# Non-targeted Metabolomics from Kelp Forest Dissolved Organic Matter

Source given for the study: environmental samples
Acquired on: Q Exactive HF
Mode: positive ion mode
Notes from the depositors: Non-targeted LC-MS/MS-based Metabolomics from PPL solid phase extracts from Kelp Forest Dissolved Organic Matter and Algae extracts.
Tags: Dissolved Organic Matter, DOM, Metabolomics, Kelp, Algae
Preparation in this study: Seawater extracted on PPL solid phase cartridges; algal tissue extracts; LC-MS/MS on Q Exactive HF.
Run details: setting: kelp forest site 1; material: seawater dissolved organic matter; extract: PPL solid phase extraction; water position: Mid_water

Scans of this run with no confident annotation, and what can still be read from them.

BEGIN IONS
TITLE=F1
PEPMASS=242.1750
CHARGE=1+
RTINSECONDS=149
58.0657 16 C3H8N+ (loss of C10H16O3)
59.0498 12 C3H7O+ (loss of C10H17NO2)
85.0893 11
87.0444 7 C4H7O2+ (loss of C9H17NO)
107.0857 7 C8H11+ (loss of C5H13NO3)
124.0757 7 C7H10NO+ (loss of C6H14O2)
150.0549 8
150.0913 18
156.0288 7
156.1020 19 C8H14NO2+ (loss of C5H10O)
168.1021 31 C9H14NO2+ (loss of C4H10O)
180.1750 9 C12H22N+ (loss of CH2O3)
182.0810 14
182.1179 28 C10H16NO2+ (loss of C3H8O)
186.0219 11
190.9847 7
196.1697 100 C12H22NO+ (loss of CH2O2)
210.0761 10
210.1116 16
224.1281 10
224.1644 8 C13H22NO2+ (loss of H2O)
242.1753 94 C13H24NO3+ precursor
END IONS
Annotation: C13H24NO3+; most likely C13H23NO3 as [M+H]+. No structure assigned.

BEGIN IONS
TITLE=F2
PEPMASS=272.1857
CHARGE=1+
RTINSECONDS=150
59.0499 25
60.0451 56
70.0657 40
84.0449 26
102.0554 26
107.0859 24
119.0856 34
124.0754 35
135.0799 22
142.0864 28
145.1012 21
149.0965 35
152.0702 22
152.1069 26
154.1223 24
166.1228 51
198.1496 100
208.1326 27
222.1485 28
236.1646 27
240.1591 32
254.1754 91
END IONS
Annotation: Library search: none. Formula: undetermined. Neutral losses: H2O to 254.1754, CH4O to 240.1591, 2 H2O to 236.1646. By mass alone: 166.1228 C10H16NO+, 152.1069 C9H14NO+, 142.0864 C7H12NO2+, 107.0859 C8H11+, 102.0554 C4H8NO2+, 84.0449 C4H6NO+, 70.0657 C4H8N+. Possible markers: 84.0449 (glutamate or glutamine fragment), 70.0657 (proline immonium).

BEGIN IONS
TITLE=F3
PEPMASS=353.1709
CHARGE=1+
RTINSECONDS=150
74.0972 28 C4H12N+
98.0966 10 C6H12N+
154.1227 23 C9H16NO+ (loss of C8H9NO5)
157.1011 9 C12H13+ (loss of C5H12N2O6)
168.0652 9 C8H10NO3+ (loss of C9H15NO3)
173.0962 9 C12H13O+ (loss of C5H12N2O5)
229.0861 9 C14H13O3+ (loss of C3H12N2O3)
232.0972 9 C13H14NO3+ (loss of C4H11NO3)
245.1277 8
261.1228 9
275.0995 14
289.1145 15
293.1131 10 C14H17N2O5+ (loss of C3H8O)
293.1495 10 C15H21N2O4+ (loss of C2H4O2)
303.0968 10
303.1335 21 C16H19N2O4+ (loss of CH6O2)
307.1282 9
321.1062 14
321.1450 48 C16H21N2O5+ (loss of CH4O)
335.1198 16
335.1621 22
353.1705 100 C17H25N2O6+ precursor
END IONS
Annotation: C17H25N2O6+; most likely C17H24N2O6 as [M+H]+. No structure assigned.

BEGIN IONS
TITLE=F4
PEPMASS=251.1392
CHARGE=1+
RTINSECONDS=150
59.0499 7 C3H7O+ (loss of C10H12N2O2)
91.0549 9 C7H7+ (loss of C6H12N2O3)
93.0705 7 C7H9+ (loss of C6H10N2O3)
105.0702 8 C8H9+ (loss of C5H10N2O3)
107.0859 7 C8H11+ (loss of C5H8N2O3)
119.0862 7 C9H11+ (loss of C4H8N2O3)
120.0810 67 C8H10N+ (loss of C5H9NO3)
121.0652 7 C8H9O+ (loss of C5H10N2O2)
121.0766 13 C7H9N2+ (loss of C6H10O3)
131.0857 8 C10H11+ (loss of C3H8N2O3)
135.0807 9 C9H11O+ (loss of C4H8N2O2)
159.0807 8 C11H11O+ (loss of C2H8N2O2)
163.0747 15 C10H11O2+ (loss of C3H8N2O)
177.0910 10 C11H13O2+ (loss of C2H6N2O)
178.0869 9 C10H12NO2+ (loss of C3H7NO)
180.1022 48 C10H14NO2+ (loss of C3H5NO)
191.1198 23
205.0860 8 C12H13O3+ (loss of CH6N2)
206.1187 7 C12H16NO2+ (loss of CH3NO)
219.1139 24 C12H15N2O2+ (loss of CH4O)
233.1285 11 C13H17N2O2+ (loss of H2O)
251.1397 100 C13H19N2O3+ precursor
END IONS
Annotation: Tentative composition C13H19N2O3+. A better scan would help confirm this.

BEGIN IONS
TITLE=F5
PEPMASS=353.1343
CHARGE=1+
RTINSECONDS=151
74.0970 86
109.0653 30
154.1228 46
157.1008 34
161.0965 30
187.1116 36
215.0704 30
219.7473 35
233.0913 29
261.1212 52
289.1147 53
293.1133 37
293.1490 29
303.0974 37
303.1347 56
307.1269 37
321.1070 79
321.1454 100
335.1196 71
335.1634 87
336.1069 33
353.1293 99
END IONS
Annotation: Tentative composition C16H21N2O7+.

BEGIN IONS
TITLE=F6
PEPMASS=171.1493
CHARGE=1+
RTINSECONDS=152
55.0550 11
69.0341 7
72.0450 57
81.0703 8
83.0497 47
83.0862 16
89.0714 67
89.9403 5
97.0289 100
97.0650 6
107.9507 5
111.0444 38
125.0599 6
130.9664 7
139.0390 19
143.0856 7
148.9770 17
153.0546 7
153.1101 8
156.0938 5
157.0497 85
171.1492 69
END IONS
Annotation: Tentative composition C9H19N2O+.

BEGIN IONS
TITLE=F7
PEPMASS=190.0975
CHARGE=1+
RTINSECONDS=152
120.0811 1 C8H10N+ (loss of C2H2N2O)
126.9633 1
138.9864 1
145.0758 1 C9H9N2+ (loss of CH3NO)
149.0447 1
151.0238 1
162.0550 3
162.0906 1
166.9447 1
166.9810 1
167.0555 5
169.0351 2
172.0871 16 C10H10N3+ (loss of H2O)
190.0979 100 C10H12N3O+ precursor
END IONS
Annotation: C10H12N3O+; most likely C10H11N3O as [M+H]+. No structure assigned.

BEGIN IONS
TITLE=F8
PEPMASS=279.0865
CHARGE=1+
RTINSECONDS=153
69.0342 20 C4H5O+
111.0444 71 C6H7O2+ (loss of C8H8O4)
149.0598 12 C9H9O2+ (loss of C5H6O4)
151.0391 8 C8H7O3+ (loss of C6H8O3)
163.0753 15 C10H11O2+ (loss of C4H4O4)
175.1235 8
188.0936 12
191.0701 35 C11H11O3+ (loss of C3H4O3)
193.0497 13 C10H9O4+ (loss of C4H6O2)
195.0655 10 C10H11O4+ (loss of C4H4O2)
203.1181 53
219.0651 80 C12H11O4+ (loss of C2H4O2)
219.1162 8
221.0446 40 C11H9O5+ (loss of C3H6O)
229.0974 22
233.0810 9 C13H13O4+ (loss of CH2O2)
233.1297 12
247.1080 100
247.1430 16
261.0762 19 C14H13O5+ (loss of H2O)
261.1232 18
279.0866 63 C14H15O6+ precursor
END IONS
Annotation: Composition C14H15O6+; not identified further.

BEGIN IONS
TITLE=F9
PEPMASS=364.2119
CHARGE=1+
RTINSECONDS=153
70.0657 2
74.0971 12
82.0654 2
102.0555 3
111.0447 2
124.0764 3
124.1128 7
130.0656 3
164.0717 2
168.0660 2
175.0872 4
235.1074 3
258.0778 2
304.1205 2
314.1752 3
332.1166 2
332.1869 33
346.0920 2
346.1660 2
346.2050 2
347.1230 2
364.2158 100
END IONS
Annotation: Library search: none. Formula: undetermined. Neutral losses: CH4O to 332.1869. By mass alone: 168.0660 C8H10NO3+, 130.0656 C9H8N+, 124.1128 C8H14N+, 124.0764 C7H10NO+, 111.0447 C6H7O2+, 102.0555 C4H8NO2+, 82.0654 C5H8N+, 70.0657 C4H8N+.

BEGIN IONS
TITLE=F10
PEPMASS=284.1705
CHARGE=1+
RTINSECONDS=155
59.0499 25 C3H7O+
70.0657 8
74.0970 10
89.0601 27 C4H9O2+ (loss of C7H17NO5)
105.0702 7 C8H9+ (loss of C3H17NO7)
117.0549 100 C5H9O3+ (loss of C6H17NO4)
130.0860 6
133.0863 9 C6H13O3+ (loss of C5H13NO4)
164.0709 6
178.0860 7
192.1027 7
196.0967 11 C10H14NO3+ (loss of CH12O4)
210.1493 21
218.8758 13
220.0969 8
224.0906 7
252.0867 9
266.1041 8
266.1416 6
266.2116 8
267.0409 13
269.9780 7
END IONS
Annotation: Tentatively COC(=O)COCCOCCOCCOCCO (C11H22O7, [M+NH4]+). A better scan would help confirm this.
Structure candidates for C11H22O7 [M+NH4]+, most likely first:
  COC(=O)COCCOCCOCCOCCO (0.63)
  none of these (0.37)

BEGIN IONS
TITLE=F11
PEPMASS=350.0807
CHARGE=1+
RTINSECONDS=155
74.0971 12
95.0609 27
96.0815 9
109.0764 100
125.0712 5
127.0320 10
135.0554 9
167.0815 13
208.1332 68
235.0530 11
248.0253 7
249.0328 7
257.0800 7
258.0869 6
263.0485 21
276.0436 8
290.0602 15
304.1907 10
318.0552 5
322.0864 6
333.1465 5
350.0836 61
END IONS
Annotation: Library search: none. Formula: undetermined. Neutral losses: C2H4O2 to 290.0602. By mass alone: 167.0815 C8H11N2O2+, 125.0712 C6H9N2O+, 109.0764 C6H9N2+, 95.0609 C5H7N2+.

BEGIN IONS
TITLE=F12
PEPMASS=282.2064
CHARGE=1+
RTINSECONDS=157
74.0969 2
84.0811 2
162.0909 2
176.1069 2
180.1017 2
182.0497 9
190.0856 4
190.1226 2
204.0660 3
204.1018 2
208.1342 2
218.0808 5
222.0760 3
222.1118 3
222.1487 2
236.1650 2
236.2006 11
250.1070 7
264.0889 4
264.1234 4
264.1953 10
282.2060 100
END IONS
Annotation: Composition C16H28NO3+; not identified further.

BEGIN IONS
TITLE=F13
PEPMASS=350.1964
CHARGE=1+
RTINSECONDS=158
74.0970 9 C4H12N+
95.0610 18
109.0765 22
127.0322 7
166.1232 7 C10H16NO+ (loss of C9H12O4)
167.0827 7
208.0989 3
208.1333 100 C12H18NO2+ (loss of C7H10O3)
208.1560 3
235.0534 9
248.0270 5
249.0344 5
257.0827 4
263.0484 15
276.0456 4
290.0579 10
291.0681 3
318.1014 3
322.0896 4
332.1160 3
332.1892 14
350.1979 93 C19H28NO5+ precursor
END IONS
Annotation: Tentative composition C19H28NO5+.

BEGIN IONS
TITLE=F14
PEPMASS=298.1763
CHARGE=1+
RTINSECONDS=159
60.0562 11
74.0971 11 C4H12N+
87.0447 5 C4H7O2+
89.0600 5
110.0713 9 C5H8N3+ (loss of C9H16O4)
111.0805 7 C7H11O+ (loss of C7H13N3O3)
127.0392 6 C6H7O3+ (loss of C8H17N3O)
162.0913 5 C10H12NO+ (loss of C4H12N2O3)
170.0925 12 C7H12N3O2+ (loss of C7H12O2)
184.1082 32 C8H14N3O2+ (loss of C6H10O2)
210.1853 17 C13H24NO+ (loss of CN2O3)
220.0965 5 C12H14NO3+ (loss of C2H10N2O)
224.1638 11
238.1174 6
238.1444 5 C13H20NO3+ (loss of CH4N2O)
248.1377 9
254.1498 6 C12H20N3O3+ (loss of C2H4O)
266.1499 16 C13H20N3O3+ (loss of CH4O)
280.1193 5
280.1642 36
284.0762 26
298.1754 100 C14H24N3O4+ precursor
END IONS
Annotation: Tentative composition C14H24N3O4+.

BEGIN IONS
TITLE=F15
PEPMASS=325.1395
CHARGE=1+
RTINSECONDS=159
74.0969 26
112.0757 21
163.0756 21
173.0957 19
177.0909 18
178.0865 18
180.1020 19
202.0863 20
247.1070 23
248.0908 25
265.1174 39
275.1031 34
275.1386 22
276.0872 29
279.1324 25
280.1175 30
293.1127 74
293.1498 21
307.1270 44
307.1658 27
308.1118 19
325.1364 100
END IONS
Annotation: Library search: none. Formula: undetermined. Neutral losses: CH4O to 293.1127, CH3NO to 280.1175. By mass alone: 112.0757 C6H10NO+, 74.0969 C4H12N+.

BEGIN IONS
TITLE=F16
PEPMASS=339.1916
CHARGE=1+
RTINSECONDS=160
124.0761 3 C7H10NO+
152.0714 3 C8H10NO2+ (loss of C9H17NO3)
173.0963 3 C12H13O+ (loss of C5H14N2O4)
203.1185 3 C12H15N2O+ (loss of C5H12O4)
220.0977 2 C12H14NO3+ (loss of C5H13NO2)
234.1125 4 C13H16NO3+ (loss of C4H11NO2)
251.1390 50 C13H19N2O3+ (loss of C4H8O2)
255.0978 2 C11H15N2O5+ (loss of C6H12)
261.0851 3
261.1236 3 C14H17N2O3+ (loss of C3H10O2)
264.1482 3
265.1544 14 C14H21N2O3+ (loss of C3H6O2)
279.1357 3
289.1189 3
293.1499 6 C15H21N2O4+ (loss of C2H6O)
295.1665 3 C15H23N2O4+ (loss of C2H4O)
307.1292 10
309.1445 11 C15H21N2O5+ (loss of C2H6)
321.1052 3
321.1458 7
324.1678 47 C16H24N2O5+•
339.1933 100 C17H27N2O5+ precursor
END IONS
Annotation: Tentative composition C17H27N2O5+.

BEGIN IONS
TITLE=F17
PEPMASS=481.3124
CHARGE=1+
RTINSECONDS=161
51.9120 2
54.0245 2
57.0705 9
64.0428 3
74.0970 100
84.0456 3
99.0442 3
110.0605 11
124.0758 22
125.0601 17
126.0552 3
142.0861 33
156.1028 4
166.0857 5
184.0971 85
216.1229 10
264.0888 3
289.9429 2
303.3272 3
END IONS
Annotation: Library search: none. Ranked ion formulas (unconfirmed): C22H45N2O9+ (score 0.48, explains 70%). By mass alone: 142.0861 C7H12NO2+, 125.0601 C7H9O2+, 124.0758 C7H10NO+, 110.0605 C6H8NO+, 74.0970 C4H12N+.

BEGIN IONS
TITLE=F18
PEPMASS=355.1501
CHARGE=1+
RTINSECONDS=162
74.0971 100 C4H12N+
84.0814 33 C5H10N+
95.0498 32 C6H7O+
109.0649 34 C7H9O+
111.0445 29 C6H7O2+
121.0648 43 C8H9O+
124.0756 32 C7H10NO+
147.0803 30 C10H11O+
152.0709 29 C8H10NO2+
163.0748 30 C10H11O2+ (loss of C6H12N2O5)
173.0958 33 C12H13O+ (loss of C4H10N2O6)
175.0756 36 C11H11O2+ (loss of C5H12N2O5)
189.0907 35 C12H13O2+ (loss of C4H10N2O5)
191.0696 29 C11H11O3+ (loss of C5H12N2O4)
260.0919 29 C14H14NO4+ (loss of C2H9NO3)
263.1003 33
277.1177 33
295.1286 28 C14H19N2O5+ (loss of C2H4O2)
305.1085 36
323.1215 36
337.1363 29
337.1785 30
END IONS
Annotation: Tentative composition C16H23N2O7+.

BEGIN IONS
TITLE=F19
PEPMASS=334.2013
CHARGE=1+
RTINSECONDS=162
70.0658 2 C4H8N+
74.0972 7 C4H12N+
84.0815 2 C5H10N+
116.0708 3 C5H10NO2+
120.0813 2 C8H10N+
126.0551 2 C6H8NO2+
130.0870 2 C6H12NO2+
168.0658 2 C8H10NO3+ (loss of C11H18O)
176.1440 2 C12H18N+ (loss of C7H10O4)
182.1177 7 C10H16NO2+ (loss of C9H12O2)
186.0756 2 C8H12NO4+ (loss of C11H16)
190.1591 3 C13H20N+ (loss of C6H8O4)
256.0978 3
260.1650 2 C16H22NO2+ (loss of C3H6O2)
274.0733 2
274.1086 2
274.1482 2
288.1272 2
288.1950 2
316.1246 3
316.1909 10 C19H26NO3+ (loss of H2O)
334.2029 100 C19H28NO4+ precursor
END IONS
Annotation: C19H28NO4+; most likely C19H27NO4 as [M+H]+. No structure assigned.

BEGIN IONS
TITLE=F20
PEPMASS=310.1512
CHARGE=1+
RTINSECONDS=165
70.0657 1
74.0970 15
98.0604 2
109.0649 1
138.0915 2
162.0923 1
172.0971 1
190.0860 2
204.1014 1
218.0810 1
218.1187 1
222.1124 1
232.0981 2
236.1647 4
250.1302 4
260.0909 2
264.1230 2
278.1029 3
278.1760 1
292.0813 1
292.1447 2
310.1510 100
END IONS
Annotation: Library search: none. Formula: undetermined. Neutral losses: C2H4O2 to 250.1302. By mass alone: 172.0971 C8H14NO3+, 138.0915 C8H12NO+, 109.0649 C7H9O+, 98.0604 C5H8NO+, 74.0970 C4H12N+, 70.0657 C4H8N+.

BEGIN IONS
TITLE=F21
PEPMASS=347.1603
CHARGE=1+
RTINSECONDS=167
74.0969 10 C4H12N+
97.0288 5 C5H5O2+
111.0441 5 C6H7O2+
145.1009 5 C11H13+
147.0808 5 C10H11O+
149.0590 6 C9H9O2+ (loss of C9H14N2O3)
185.0956 7 C13H13O+ (loss of C5H10N2O4)
191.0816 10 C10H11N2O2+ (loss of C8H12O3)
211.1124 5 C15H15O+ (loss of C3H8N2O4)
213.1269 6 C15H17O+ (loss of C3H6N2O4)
216.9492 21
241.0962 6
273.1227 22
283.1063 11
287.1024 7 C15H15N2O4+ (loss of C3H8O)
287.1362 6
301.1144 7
303.3177 6
315.0972 5
315.1346 31 C17H19N2O4+ (loss of CH4O)
329.1479 10
347.1602 100 C18H23N2O5+ precursor
END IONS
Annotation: C18H23N2O5+; most likely C18H22N2O5 as [M+H]+. No structure assigned.

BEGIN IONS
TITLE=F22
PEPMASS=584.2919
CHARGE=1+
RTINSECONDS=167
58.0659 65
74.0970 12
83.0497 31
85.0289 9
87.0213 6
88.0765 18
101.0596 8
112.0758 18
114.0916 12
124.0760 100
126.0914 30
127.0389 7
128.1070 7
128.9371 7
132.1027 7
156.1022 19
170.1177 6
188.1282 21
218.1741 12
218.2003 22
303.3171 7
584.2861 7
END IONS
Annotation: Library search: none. Formula: undetermined. By mass alone: 170.1177 C9H16NO2+, 156.1022 C8H14NO2+, 128.1070 C7H14NO+, 127.0389 C6H7O3+, 126.0914 C7H12NO+, 124.0760 C7H10NO+, 114.0916 C6H12NO+, 112.0758 C6H10NO+, 101.0596 C5H9O2+, 85.0289 C4H5O2+, 83.0497 C5H7O+, 74.0970 C4H12N+.
